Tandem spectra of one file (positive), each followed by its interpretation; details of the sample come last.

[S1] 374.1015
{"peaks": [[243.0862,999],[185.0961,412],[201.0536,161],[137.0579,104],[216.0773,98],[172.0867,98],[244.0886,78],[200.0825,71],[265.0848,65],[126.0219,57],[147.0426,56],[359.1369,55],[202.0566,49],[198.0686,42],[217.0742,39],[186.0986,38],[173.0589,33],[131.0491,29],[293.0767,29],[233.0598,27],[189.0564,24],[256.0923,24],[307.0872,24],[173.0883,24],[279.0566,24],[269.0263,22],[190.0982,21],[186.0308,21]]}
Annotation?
Candidate ion formulas, none certain: C15H21NO8P+ 0.18. Retention 3.3 min.

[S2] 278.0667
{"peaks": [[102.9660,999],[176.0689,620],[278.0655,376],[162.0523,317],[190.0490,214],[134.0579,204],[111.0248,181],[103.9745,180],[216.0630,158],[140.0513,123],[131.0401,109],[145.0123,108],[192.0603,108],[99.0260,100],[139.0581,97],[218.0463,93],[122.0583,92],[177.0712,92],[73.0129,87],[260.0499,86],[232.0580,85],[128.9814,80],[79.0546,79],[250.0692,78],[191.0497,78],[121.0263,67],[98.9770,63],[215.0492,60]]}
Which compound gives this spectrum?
Candidate ion formulas, none certain: C14H16NOS2+ 0.25. By mass alone: 79.0546 C6H7+. Retention 3.7 min.

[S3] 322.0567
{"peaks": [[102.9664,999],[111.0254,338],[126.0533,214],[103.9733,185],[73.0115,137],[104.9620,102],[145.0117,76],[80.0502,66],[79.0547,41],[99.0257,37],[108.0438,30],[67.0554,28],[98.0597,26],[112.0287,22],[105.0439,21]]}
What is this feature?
Candidate ion formulas, none certain: C15H16NO3S2+ 0.61. The first would be C15H15NO3S2 as [M+H]+. Under C15H16NO3S2+: fragment formulas: 126.0533 C6H8NO2+, 111.0254 C6H7S+, 104.9620 C2HO3S+, 102.9664 C3H3S2+, 80.0502 C5H6N+, 79.0547 C6H7+, 73.0115 C3H5S+. Retention 3.8 min.

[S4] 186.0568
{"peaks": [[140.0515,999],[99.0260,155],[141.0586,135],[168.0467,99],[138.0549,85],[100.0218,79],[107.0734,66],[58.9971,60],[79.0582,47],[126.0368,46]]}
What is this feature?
C8H12NO2S+; most likely C8H11NO2S as [M+H]+. No structure assigned. (p = 0.79). Retention 3.5 min.
Peak assignments: 99.0260: C5H7S+ (loss of C3H5NO2); 100.0218: C4H6NS+ (loss of C4H6O2); 126.0368: C6H8NS+ (loss of C2H4O2); 138.0549: C7H8NO2+ (loss of CH4S); 140.0515: C7H10NS+ (loss of CH2O2); 168.0467: C8H10NOS+ (loss of H2O)

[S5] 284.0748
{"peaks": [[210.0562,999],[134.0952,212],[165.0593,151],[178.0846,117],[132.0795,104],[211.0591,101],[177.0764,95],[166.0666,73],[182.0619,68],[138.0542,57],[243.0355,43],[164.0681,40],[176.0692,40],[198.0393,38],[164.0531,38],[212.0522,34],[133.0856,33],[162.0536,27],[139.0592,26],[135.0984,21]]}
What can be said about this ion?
Candidate ion formulas, none certain: C13H18NO2S2+ 0.11. Retention 3.7 min.

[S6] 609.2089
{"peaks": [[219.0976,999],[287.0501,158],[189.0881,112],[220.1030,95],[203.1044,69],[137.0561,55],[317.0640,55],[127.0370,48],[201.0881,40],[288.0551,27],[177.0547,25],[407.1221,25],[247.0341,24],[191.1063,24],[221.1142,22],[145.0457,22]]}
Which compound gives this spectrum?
Candidate ion formulas, none certain: C22H38N2NaO16+ 0.30. Retention 4.2 min.

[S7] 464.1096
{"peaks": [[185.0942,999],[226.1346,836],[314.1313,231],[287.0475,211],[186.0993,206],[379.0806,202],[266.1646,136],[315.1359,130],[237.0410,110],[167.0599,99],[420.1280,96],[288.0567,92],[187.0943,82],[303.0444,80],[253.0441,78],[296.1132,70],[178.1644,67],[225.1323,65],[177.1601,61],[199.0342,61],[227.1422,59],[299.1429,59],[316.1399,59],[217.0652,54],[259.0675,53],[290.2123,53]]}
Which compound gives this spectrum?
Candidate ion formulas, none certain: C20H22N3O8S+ 0.14. Retention 4.2 min.

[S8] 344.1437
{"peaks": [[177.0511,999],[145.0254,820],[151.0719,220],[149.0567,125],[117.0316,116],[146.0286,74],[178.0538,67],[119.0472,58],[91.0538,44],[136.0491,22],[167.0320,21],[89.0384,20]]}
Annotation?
Candidate ion formulas, none certain: C14H22N3O7+ 0.11. Retention 4.3 min.

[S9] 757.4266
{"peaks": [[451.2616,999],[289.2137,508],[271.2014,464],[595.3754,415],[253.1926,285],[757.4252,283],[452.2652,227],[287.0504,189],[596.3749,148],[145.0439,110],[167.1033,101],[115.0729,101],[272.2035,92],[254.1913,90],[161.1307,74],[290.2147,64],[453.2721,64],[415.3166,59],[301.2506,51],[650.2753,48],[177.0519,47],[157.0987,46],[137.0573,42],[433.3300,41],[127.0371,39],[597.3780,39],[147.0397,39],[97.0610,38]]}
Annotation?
Composition C39H65O14+; not identified further. Retention 4.2 min.

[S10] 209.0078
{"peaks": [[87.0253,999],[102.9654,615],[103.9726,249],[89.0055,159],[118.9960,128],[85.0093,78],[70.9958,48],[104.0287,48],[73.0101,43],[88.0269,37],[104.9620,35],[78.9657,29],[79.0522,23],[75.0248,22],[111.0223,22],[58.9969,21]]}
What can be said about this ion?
Candidate ion formulas, none certain: C10H9OS2+ 0.77. Under C10H9OS2+: fragment formulas: 102.9654 C3H3S2+, 89.0055 C3H5OS+, 85.0093 C4H5S+, 73.0101 C3H5S+, 70.9958 C3H3S+. Retention 4.5 min.

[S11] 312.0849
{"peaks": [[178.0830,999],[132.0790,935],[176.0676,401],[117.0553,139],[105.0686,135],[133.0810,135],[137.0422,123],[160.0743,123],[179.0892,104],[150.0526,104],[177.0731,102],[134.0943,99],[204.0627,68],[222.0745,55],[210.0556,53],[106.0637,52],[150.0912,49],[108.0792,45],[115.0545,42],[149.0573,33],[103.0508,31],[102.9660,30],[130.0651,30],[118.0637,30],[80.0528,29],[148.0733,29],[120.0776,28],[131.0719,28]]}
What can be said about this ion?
Candidate ion formulas, none certain: C15H13F3NO3+ 0.36. Retention 4.3 min.

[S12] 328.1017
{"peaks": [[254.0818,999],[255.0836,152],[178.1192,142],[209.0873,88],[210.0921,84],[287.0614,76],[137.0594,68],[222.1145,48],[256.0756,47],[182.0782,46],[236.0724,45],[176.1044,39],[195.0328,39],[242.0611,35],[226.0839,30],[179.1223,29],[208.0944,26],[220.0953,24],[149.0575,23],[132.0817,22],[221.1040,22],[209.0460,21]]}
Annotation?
Candidate ion formulas, none certain: C10H22N3O5S2+ 0.20. Retention 3.6 min.

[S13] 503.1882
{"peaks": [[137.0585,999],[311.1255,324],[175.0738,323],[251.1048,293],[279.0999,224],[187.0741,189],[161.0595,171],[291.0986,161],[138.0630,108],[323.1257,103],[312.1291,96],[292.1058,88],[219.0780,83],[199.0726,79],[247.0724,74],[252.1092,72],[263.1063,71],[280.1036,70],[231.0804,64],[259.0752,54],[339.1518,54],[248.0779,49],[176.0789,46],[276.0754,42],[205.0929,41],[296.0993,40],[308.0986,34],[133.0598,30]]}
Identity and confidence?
Tentatively COc1cc(C2Oc3c(OC)cc(C=CCOC4OC(CO)C(O)C(O)C4O)cc3C2CO)ccc1O or a related isomer (C26H32O11, [M+H-H2O]+). Likely class: 2-arylbenzofuran flavonoids. (p = 0.52). Retention 3.5 min.
Peak assignments: 137.0585: C8H9O2+; 161.0595: C10H9O2+; 175.0738: C11H11O2+; 187.0741: C12H11O2+; 199.0726: C13H11O2+; 219.0780: C16H11O+; 231.0804: C17H11O+; 247.0724: C17H11O2+; 251.1048: C17H15O2+; 259.0752: C18H11O2+; 263.1063: C18H15O2+; 279.0999: C18H15O3+; 291.0986: C19H15O3+; 311.1255: C19H19O4+; 323.1257: C20H19O4+
Structure candidates for C26H32O11 [M+H-H2O]+, most likely first: Dehydrodiconiferyl alcohol 4-O-beta-D-glucopyranoside, COc1cc(C2Oc3c(OC)cc(C=CCO)cc3C2CO)ccc1OC1OC(CO)C(O)C(O)C1O (0.30); COc1cc(C2Oc3c(OC)cc(C=CCOC4OC(CO)C(O)C(O)C4O)cc3C2CO)ccc1O (0.04); something else (0.66)

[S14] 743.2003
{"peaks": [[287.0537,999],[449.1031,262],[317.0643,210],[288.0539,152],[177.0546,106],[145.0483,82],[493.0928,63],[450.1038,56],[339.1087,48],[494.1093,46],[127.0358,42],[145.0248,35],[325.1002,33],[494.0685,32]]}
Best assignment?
Tentatively Cyanidin-3-O-sambubioside-5-O-glucoside, OCC1OC(Oc2cc(O)cc3[o+]c(-c4ccc(O)c(O)c4)c(OC4OC(CO)C(O)C(O)C4OC4OCC(O)C(O)C4O)cc23)C(O)C(O)C1O or a related isomer (C32H39O20, [M]+). Likely class: Flavonoids. (p = 0.69). Retention 3.7 min.
Peak assignments: 145.0483: C6H9O4+; 177.0546: C10H9O3+; 287.0537: C15H11O6+; 317.0643: C16H13O7+; 339.1087: C16H19O8+; 449.1031: C21H21O11+; 493.0928: C22H21O13+
Structure candidates for C32H39O20 [M]+, most likely first: Cyanidin-3-O-sambubioside-5-O-glucoside, OCC1OC(Oc2cc(O)cc3[o+]c(-c4ccc(O)c(O)c4)c(OC4OC(CO)C(O)C(O)C4OC4OCC(O)C(O)C4O)cc23)C(O)C(O)C1O (0.10); something else (0.90)

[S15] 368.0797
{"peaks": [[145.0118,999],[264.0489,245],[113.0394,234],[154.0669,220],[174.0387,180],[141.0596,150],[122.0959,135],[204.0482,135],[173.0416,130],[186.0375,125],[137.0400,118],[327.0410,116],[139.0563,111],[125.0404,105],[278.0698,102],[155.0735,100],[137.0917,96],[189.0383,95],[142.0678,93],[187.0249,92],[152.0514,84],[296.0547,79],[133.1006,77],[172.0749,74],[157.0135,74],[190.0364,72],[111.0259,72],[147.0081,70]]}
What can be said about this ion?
Candidate ion formulas, none certain: C16H18NO7S+ 0.43. Retention 4.0 min.

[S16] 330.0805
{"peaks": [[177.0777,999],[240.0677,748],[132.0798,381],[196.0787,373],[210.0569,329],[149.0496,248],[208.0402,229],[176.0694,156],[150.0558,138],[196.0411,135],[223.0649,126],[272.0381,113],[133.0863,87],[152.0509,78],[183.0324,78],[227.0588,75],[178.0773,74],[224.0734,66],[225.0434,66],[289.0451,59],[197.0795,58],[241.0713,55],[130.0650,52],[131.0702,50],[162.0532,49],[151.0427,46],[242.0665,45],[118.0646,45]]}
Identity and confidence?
Candidate ion formulas, none certain: C17H16NO4S+ 0.29; C14H20NO4S2+ 0.11. Retention 3.4 min.

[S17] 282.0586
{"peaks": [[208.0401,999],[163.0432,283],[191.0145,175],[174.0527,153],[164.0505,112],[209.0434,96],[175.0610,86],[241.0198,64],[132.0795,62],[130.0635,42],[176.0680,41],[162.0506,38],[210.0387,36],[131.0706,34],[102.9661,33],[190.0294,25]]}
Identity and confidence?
Candidate ion formulas, none certain: C16H12NO2S+ 0.37. Retention 3.8 min.

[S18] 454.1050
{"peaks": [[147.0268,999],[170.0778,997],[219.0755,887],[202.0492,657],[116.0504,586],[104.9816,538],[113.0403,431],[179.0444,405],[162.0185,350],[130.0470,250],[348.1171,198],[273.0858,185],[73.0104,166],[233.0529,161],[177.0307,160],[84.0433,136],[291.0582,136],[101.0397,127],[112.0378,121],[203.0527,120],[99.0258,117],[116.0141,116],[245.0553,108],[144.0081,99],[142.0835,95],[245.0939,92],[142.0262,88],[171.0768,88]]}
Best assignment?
Candidate ion formulas, none certain: C22H20N3O6S+ 0.08. Retention 4.4 min.

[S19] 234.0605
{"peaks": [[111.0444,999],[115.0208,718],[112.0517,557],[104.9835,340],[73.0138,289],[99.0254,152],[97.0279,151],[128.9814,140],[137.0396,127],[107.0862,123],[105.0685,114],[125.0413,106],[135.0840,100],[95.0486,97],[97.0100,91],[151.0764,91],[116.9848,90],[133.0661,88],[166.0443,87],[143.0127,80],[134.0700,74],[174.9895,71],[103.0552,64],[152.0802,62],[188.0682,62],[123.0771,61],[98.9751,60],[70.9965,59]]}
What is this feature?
Candidate ion formulas, none certain: C9H16NO2S2+ 0.36; C12H12NO2S+ 0.14. By mass alone: 107.0862 C8H11+. Retention 3.2 min.

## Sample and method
Source given for the study: food metagenome
Mass spectrometer: maXis
Method: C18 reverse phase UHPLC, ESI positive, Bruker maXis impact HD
Food category: food_source_plant
Material: Green_garlic_tops
Setting: solid material, frozen
Extract: ethanol-water (19:1)
Title: GFOP - Food - Beverage - Data set 1
